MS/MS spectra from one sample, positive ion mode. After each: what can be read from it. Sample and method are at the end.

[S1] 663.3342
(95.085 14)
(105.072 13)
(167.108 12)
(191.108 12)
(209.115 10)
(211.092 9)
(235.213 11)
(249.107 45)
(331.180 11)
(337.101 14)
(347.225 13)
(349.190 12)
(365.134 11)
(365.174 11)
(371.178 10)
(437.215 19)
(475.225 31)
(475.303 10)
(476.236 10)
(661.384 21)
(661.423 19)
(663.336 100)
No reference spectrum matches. No formula scored well. Small ions: 167.108 C10H15O2+, 95.085 C7H11+. RT = 5.4 min

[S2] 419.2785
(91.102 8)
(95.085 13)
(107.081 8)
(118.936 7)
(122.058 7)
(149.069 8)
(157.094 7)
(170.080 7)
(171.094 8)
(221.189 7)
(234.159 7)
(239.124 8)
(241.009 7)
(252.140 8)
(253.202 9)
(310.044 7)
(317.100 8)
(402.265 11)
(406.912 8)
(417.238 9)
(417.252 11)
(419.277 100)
Tentative composition C25H39O5+. RT = 5.3 min

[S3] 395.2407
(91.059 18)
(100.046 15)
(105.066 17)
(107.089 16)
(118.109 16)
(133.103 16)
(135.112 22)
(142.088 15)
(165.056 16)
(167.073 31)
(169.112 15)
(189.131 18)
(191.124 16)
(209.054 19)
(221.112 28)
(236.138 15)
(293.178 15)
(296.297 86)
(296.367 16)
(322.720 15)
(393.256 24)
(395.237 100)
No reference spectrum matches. No formula scored well. Small ions: 135.112 C5H15N2O2+. RT = 5.5 min

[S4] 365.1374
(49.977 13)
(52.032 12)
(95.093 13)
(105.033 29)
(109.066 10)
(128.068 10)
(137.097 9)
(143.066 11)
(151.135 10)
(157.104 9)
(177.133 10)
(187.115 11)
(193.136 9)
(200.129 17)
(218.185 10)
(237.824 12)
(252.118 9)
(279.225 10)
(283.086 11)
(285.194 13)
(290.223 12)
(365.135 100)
The ion is C20H22NaO5+. Another ion of the same compound would help confirm this. RT = 5.7 min

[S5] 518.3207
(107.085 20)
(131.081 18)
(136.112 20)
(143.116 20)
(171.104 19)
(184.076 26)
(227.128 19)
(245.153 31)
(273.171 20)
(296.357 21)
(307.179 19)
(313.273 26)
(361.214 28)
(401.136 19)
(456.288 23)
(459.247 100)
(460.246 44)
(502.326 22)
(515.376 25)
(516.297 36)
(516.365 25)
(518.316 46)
The ion is C24H50NNaO7P+. This scan alone may not settle the call. RT = 5.6 min

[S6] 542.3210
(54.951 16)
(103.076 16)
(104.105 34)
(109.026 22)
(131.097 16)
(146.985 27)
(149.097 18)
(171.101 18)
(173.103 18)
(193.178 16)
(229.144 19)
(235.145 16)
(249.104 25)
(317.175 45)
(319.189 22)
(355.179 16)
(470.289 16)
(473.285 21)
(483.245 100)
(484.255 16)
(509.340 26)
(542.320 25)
Tentatively the lipid LPC 18:2 (C26H50NO7P, [M+Na]+). This scan alone may not settle the call. RT = 5.4 min.
Annotated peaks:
542.320 C26H50NNaO7P+ (precursor)
483.245 C23H41NaO7P+ (loss of C3H9N)
319.189 C17H28NaO4+
229.144 C12H21O4+
171.101 C9H15O3+
149.097 C10H13O+
146.985 C4H4O4P+
109.026 C4H6NaO2+
103.076 C5H11O2+

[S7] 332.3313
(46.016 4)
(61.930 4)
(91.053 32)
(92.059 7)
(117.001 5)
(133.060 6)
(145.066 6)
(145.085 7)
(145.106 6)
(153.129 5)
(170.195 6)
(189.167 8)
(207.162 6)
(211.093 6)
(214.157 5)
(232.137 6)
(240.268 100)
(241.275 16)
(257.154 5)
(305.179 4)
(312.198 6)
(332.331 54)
Tentatively Benzyl-dimethyl-tetradecylammonium, CCCCCCCCCCCCCC[N+](C)(C)Cc1ccccc1 or a related isomer (C23H42N, [M]+). Likely class: Benzene and substituted derivatives. This scan alone may not settle the call. RT = 5.8 min.
Possible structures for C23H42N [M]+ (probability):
Benzyl-dimethyl-tetradecylammonium, CCCCCCCCCCCCCC[N+](C)(C)Cc1ccccc1 (0.55)
benzyl-dodecyl-methyl-propylazanium, CCCCCCCCCCCC[N+](C)(CCC)Cc1ccccc1 (0.05)
none of these (0.40)
Annotated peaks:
332.331 C23H42N+ (precursor)
240.268 C16H34N+ (loss of C7H8)
91.053 C7H7+

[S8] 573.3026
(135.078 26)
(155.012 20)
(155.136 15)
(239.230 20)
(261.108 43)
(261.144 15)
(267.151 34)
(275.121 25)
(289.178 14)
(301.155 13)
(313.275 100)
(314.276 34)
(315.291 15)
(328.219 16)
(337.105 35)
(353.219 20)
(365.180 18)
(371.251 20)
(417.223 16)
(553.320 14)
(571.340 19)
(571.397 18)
Tentative composition C25H50O12P+. This scan alone may not settle the call. RT = 5.5 min

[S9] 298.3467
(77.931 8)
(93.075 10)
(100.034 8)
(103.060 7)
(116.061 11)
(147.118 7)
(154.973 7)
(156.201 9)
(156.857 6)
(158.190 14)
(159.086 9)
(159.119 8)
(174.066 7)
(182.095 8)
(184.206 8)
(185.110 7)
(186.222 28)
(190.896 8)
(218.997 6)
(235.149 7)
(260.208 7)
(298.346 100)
The ion is C20H44N+. RT = 5.7 min

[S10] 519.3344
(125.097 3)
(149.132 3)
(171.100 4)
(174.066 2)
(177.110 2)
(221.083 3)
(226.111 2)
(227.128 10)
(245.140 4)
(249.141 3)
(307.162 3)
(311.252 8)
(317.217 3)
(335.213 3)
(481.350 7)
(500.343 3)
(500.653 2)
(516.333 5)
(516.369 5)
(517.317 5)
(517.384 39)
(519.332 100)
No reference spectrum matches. No formula scored well. Small ions: 149.132 C11H17+, 125.097 C8H13O+. RT = 6.1 min

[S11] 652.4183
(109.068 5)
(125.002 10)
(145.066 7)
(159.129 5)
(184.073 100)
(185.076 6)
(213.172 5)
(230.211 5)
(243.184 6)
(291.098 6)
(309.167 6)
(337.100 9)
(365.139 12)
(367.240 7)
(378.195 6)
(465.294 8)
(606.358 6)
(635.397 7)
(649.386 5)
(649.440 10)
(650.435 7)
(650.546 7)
Likely the lipid PS 26:0 (C32H62NO10P, [M+H]+). RT = 6.0 min.
Annotated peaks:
291.098 C12H20O6P+
230.211 C13H28NO2+
184.073 C5H15NO4P+

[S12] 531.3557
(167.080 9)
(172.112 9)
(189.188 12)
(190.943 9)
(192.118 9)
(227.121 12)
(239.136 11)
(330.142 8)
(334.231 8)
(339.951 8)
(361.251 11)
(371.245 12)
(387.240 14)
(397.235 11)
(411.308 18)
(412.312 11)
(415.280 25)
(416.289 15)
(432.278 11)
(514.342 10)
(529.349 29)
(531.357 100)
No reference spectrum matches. No formula scored well. Small ions: 172.112 C12H14N+. RT = 6.0 min

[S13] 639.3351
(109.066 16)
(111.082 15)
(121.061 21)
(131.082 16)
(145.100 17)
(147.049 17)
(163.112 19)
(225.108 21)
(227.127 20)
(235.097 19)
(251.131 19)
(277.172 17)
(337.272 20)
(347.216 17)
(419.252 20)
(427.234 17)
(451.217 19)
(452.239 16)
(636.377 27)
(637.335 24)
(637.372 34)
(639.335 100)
Tentative composition C31H52NaO12+. Another ion of the same compound would help confirm this. RT = 5.3 min

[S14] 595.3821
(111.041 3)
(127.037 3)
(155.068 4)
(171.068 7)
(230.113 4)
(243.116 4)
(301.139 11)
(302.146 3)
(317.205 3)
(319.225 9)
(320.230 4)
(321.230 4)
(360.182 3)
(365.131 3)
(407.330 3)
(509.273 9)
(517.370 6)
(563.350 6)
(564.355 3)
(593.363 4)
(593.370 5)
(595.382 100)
The ion is C31H56NaO9+. This scan alone may not settle the call. RT = 6.1 min

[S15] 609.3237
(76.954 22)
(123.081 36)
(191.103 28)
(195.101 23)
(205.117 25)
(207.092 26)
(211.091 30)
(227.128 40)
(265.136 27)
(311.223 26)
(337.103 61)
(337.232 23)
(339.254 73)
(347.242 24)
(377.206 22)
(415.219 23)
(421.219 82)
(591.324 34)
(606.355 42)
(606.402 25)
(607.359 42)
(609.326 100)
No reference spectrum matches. No formula scored well. Small ions: 123.081 C8H11O+. RT = 5.4 min

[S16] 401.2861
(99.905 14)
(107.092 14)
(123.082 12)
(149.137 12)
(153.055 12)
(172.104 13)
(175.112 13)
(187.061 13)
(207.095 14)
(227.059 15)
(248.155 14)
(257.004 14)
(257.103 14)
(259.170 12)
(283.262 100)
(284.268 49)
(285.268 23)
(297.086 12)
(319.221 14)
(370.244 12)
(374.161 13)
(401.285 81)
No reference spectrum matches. No formula scored well. Precursor loses CH5N to 370.244. Small ions: 153.055 C8H9O3+. RT = 5.7 min

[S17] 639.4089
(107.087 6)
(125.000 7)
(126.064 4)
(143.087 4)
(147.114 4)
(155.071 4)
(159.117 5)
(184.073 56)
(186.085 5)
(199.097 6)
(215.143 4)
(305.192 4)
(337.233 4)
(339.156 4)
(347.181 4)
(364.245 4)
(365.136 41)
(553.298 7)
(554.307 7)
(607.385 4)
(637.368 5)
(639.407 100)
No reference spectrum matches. No formula scored well. Small ions: 159.117 C12H15+, 155.071 C8H11O3+. RT = 6.1 min

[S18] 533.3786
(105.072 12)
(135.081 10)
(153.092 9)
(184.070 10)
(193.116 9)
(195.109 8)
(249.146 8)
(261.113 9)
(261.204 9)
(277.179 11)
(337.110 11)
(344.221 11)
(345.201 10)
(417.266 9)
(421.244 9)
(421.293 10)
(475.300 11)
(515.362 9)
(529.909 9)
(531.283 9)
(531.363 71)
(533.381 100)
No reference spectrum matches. No formula scored well. Small ions: 135.081 C9H11O+. RT = 5.4 min

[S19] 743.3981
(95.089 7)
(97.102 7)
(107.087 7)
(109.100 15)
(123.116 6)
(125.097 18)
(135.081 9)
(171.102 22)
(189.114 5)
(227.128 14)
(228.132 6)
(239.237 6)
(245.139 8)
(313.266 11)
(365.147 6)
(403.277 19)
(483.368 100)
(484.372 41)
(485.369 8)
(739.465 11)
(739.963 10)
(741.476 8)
Tentatively the lipid PI 25:1;O2 (C34H63O15P, [M+H]+). RT = 6.0 min.
Annotated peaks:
483.368 C28H51O6+
245.139 C12H21O5+
239.237 C16H31O+
227.128 C12H19O4+
171.102 C9H15O3+
135.081 C9H11O+
125.097 C8H13O+
123.116 C9H15+
97.102 C7H13+

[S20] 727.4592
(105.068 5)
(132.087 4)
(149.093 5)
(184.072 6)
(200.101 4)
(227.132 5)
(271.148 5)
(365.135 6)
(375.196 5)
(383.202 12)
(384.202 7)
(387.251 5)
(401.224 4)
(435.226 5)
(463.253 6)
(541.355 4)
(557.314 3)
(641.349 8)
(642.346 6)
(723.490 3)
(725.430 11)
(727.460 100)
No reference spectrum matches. No formula scored well. RT = 6.0 min

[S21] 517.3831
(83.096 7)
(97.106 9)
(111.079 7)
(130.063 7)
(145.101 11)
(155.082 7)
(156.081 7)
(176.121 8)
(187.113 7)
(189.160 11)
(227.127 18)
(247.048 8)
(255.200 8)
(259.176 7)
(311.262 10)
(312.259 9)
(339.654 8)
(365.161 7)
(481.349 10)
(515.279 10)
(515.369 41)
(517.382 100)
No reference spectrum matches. No formula scored well. Small ions: 156.081 C11H10N+, 145.101 C11H13+. RT = 6.0 min

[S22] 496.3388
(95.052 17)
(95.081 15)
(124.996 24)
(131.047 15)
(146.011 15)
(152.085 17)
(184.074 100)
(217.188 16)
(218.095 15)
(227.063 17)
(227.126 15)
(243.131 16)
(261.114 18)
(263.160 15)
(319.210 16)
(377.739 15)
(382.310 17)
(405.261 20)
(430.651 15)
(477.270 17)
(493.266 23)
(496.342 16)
Tentative composition C24H51NO7P+. RT = 5.5 min

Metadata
Organism listed for the study: Homo sapiens
Mass spectrometer: maXis
Study design: Swab samples were collected from a laptop surface and analysed by LC-MS/MS to profile surface chemistry.
Preparation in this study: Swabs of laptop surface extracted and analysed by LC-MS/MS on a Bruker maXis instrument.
Run details: setting: laptop surface; material: laptop surface swab
Data set: laptop v3
